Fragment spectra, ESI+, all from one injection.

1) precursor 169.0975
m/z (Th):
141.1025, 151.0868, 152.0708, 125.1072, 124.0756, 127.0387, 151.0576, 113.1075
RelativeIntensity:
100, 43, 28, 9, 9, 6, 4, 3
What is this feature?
[M+H]+ of C8H12N2O2; best candidate, uncertain: Cyclo(-Ala-Pro), CC1N=C(O)C2CCCN2C1=O. Class: Carboxylic acids and derivatives. (p = 0.57). Elutes at 445 s.
Annotated peaks: 152.0708 C8H10NO2+ loss of NH3; 151.0868 C8H11N2O+ loss of H2O; 141.1025 C7H13N2O+ loss of CO; 125.1072 C7H13N2+ loss of CO2; 124.0756 C7H10NO+ loss of CH3NO
Possible structures for C8H12N2O2 [M+H]+ (probability): 57% Cyclo(-Ala-Pro), CC1N=C(O)C2CCCN2C1=O; 43% not listed

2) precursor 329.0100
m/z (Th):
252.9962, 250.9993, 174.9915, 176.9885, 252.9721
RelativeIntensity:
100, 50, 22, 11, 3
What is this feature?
Ranked ion formulas (unconfirmed): C16H7ClFN2O3+ 0.59. If right, neutral C16H6ClFN2O3, [M+H]+. Elutes at 1455 s.

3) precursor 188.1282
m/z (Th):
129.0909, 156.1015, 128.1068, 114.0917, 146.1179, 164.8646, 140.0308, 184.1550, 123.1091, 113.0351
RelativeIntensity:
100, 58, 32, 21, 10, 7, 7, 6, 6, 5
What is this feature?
Best ion formula, uncertain: C9H18NO3+. (p = 0.71). Elutes at 755 s.
Annotated peaks: 156.1015 C8H14NO2+ loss of CH4O; 146.1179 C7H16NO2+ loss of C2H2O; 129.0909 C7H13O2+ loss of C2H5NO; 128.1068 C7H14NO+ loss of C2H4O2; 114.0917 C6H12NO+ loss of C3H6O2

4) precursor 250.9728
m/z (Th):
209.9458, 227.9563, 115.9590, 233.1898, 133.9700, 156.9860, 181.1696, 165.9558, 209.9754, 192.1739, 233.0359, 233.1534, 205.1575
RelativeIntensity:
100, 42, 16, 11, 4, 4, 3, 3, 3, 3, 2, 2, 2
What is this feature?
Reads as inorganic or metal-containing ion. (p = 0.80). Elutes at 1598 s.

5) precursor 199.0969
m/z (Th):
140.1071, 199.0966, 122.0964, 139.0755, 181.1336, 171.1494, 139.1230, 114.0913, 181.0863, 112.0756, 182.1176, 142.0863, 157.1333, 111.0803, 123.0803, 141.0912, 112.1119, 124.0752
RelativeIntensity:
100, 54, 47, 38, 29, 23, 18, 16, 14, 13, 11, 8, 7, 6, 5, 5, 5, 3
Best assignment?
Best ion formula, uncertain: C10H15O4+. Some main peaks are unassigned, so the spectrum may be mixed. Elutes at 946 s.

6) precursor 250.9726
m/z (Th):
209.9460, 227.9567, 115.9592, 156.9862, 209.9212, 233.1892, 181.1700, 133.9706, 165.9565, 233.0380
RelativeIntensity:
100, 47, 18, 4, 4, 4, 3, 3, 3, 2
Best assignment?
Reads as inorganic or metal-containing ion. (p = 0.80). Elutes at 1379 s.

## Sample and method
Organism or sample type: Actinomycetes
Sample metadata: extract: ethyl acetate
Dataset: T ISH SEVEN STRAIN MODELLING
